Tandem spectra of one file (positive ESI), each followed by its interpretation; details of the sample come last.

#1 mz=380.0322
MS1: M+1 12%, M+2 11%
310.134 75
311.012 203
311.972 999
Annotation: Likely inorganic or metal-containing ion. This scan alone may not settle the call. RT 32.1 min. CE 35.

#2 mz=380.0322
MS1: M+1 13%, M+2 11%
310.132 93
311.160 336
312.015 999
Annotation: Likely inorganic or metal-containing ion. This scan alone may not settle the call. RT 33.1 min. CE 35.

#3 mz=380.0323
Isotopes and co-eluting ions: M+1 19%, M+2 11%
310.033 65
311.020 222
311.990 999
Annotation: Likely inorganic or metal-containing ion. This scan alone may not settle the call. RT 32.1 min. CE 35.

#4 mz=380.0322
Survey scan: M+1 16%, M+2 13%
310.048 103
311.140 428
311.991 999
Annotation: Likely inorganic or metal-containing ion. This scan alone may not settle the call. RT 33.2 min. CE 35.

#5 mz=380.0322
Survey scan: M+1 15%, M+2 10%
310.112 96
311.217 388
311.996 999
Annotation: Likely inorganic or metal-containing ion. This scan alone may not settle the call. RT 33.3 min. CE 35.

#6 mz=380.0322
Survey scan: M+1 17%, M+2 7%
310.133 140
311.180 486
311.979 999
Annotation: Likely inorganic or metal-containing ion. This scan alone may not settle the call. RT 32.8 min. CE 35.

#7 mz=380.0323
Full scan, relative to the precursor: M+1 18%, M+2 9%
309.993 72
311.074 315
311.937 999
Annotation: Likely inorganic or metal-containing ion. This scan alone may not settle the call. RT 33.2 min. CE 35.

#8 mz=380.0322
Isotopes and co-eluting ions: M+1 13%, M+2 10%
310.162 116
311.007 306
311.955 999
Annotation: Likely inorganic or metal-containing ion. This scan alone may not settle the call. RT 32.8 min. CE 35.

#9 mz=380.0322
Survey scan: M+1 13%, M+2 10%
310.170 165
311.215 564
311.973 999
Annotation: Likely inorganic or metal-containing ion. This scan alone may not settle the call. RT 32.6 min. CE 35.

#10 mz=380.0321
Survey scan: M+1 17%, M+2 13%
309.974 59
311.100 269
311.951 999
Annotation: Likely inorganic or metal-containing ion. This scan alone may not settle the call. RT 32.7 min. CE 35.

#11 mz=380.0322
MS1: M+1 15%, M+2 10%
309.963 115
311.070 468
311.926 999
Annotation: Likely inorganic or metal-containing ion. This scan alone may not settle the call. RT 32.6 min. CE 35.

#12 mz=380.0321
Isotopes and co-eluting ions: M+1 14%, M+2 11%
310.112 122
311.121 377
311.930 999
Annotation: Likely inorganic or metal-containing ion. This scan alone may not settle the call. RT 32.6 min. CE 35.

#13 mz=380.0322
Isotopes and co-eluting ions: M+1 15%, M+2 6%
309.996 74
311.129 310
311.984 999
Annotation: Likely inorganic or metal-containing ion. This scan alone may not settle the call. RT 32.0 min. CE 35.

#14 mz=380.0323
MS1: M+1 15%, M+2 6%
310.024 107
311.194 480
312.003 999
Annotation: Likely inorganic or metal-containing ion. This scan alone may not settle the call. RT 33.4 min. CE 35.

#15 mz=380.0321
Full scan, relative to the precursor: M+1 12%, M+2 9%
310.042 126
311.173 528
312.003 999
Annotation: Likely inorganic or metal-containing ion. This scan alone may not settle the call. RT 32.9 min. CE 35.

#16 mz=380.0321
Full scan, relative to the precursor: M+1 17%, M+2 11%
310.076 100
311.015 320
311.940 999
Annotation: Likely inorganic or metal-containing ion. This scan alone may not settle the call. RT 32.8 min. CE 35.

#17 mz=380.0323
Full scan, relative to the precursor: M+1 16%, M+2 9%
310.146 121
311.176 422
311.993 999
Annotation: Likely inorganic or metal-containing ion. This scan alone may not settle the call. RT 33.2 min. CE 35.

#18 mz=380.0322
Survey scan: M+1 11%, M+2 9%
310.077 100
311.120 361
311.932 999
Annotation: Likely inorganic or metal-containing ion. This scan alone may not settle the call. RT 33.0 min. CE 35.

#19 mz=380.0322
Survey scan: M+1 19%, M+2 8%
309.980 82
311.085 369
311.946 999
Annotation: Likely inorganic or metal-containing ion. RT 33.3 min. CE 35.

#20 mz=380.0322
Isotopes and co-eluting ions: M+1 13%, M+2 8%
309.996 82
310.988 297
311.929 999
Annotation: Likely inorganic or metal-containing ion. This scan alone may not settle the call. RT 32.8 min. CE 35.

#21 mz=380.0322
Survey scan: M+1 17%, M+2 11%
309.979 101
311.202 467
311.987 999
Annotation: Likely inorganic or metal-containing ion. This scan alone may not settle the call. RT 32.0 min. CE 35.

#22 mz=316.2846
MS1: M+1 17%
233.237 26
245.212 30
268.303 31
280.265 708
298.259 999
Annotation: Best ion formula, uncertain: C18H38NO3+. Some main peaks are unassigned, so the spectrum may be mixed. RT 33.1 min. CE 35.

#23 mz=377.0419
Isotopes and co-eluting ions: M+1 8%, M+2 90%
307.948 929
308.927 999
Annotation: Likely metal adduct ion. RT 32.0 min. CE 35.

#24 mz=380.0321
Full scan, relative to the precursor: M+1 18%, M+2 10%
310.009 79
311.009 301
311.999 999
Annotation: Likely inorganic or metal-containing ion. This scan alone may not settle the call. RT 33.3 min. CE 35.

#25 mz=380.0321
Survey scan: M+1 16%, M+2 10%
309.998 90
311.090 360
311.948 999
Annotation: Likely inorganic or metal-containing ion. This scan alone may not settle the call. RT 32.9 min. CE 35.

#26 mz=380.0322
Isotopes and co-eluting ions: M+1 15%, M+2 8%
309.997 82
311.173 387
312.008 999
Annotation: Likely inorganic or metal-containing ion. This scan alone may not settle the call. RT 33.0 min. CE 35.

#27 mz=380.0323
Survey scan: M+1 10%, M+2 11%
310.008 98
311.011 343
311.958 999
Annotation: Likely inorganic or metal-containing ion. This scan alone may not settle the call. RT 32.2 min. CE 35.

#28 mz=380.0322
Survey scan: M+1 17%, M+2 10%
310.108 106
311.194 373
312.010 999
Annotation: Likely inorganic or metal-containing ion. This scan alone may not settle the call. RT 32.7 min. CE 35.

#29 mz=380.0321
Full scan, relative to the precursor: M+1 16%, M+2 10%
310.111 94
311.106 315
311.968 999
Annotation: Likely inorganic or metal-containing ion. This scan alone may not settle the call. RT 32.9 min. CE 35.

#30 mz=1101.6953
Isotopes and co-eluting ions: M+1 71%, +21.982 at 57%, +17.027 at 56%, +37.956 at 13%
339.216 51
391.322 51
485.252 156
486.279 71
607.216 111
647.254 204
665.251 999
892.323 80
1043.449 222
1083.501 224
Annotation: [M+H]+ of C60H92N8O11; a weak lead is Aureobasidin A, CCC(C)C1NC(=O)C2CCCN2C(=O)C(Cc2ccccc2)N(C)C(=O)C(Cc2ccccc2)NC(=O)C(C(C)C)N(C)C(=O)C(C(C)CC)OC(=O)C(C(C)(C)O)N(C)C(=O)C(CC(C)C)NC(=O)C(C(C)C)N(C)C1=O or something close to it. This scan alone may not settle the call. RT 32.8 min. CE 35.
Chance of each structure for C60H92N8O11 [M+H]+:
- Aureobasidin A, CCC(C)C1NC(=O)C2CCCN2C(=O)C(Cc2ccccc2)N(C)C(=O)C(Cc2ccccc2)NC(=O)C(C(C)C)N(C)C(=O)C(C(C)CC)OC(=O)C(C(C)(C)O)N(C)C(=O)C(CC(C)C)NC(=O)C(C(C)C)N(C)C1=O: 52%
- CCC(C)C1OC(=O)C(C(C)(C)O)N(C)C(=O)C(CC(C)C)NC(=O)C(C(C)C)N(C)C(=O)C(CC(C)C)NC(=O)C2CCCN2C(=O)C(Cc2ccccc2)N(C)C(=O)C(Cc2ccccc2)NC(=O)C(C(C)C)N(C)C1=O: 3%
- something else: 45%

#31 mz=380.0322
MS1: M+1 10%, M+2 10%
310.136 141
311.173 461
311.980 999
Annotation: Likely inorganic or metal-containing ion. This scan alone may not settle the call. RT 32.7 min. CE 35.

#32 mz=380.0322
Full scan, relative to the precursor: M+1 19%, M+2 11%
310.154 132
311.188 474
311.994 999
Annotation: Likely inorganic or metal-containing ion. This scan alone may not settle the call. RT 33.0 min. CE 35.

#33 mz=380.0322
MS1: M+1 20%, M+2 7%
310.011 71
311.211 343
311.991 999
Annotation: Likely inorganic or metal-containing ion. This scan alone may not settle the call. RT 33.2 min. CE 35.

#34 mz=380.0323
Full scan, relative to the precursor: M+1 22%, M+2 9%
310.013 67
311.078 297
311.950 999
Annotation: Likely inorganic or metal-containing ion. RT 33.1 min. CE 35.

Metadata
Study organism: Spinacia oleracea
Instrument: LTQ-FT (Thermo Fisher Scientific)
This injection: tissue: leaf; organism: Spinacia oleracea; cultivar: Wasesaradaakari; treatment: no film
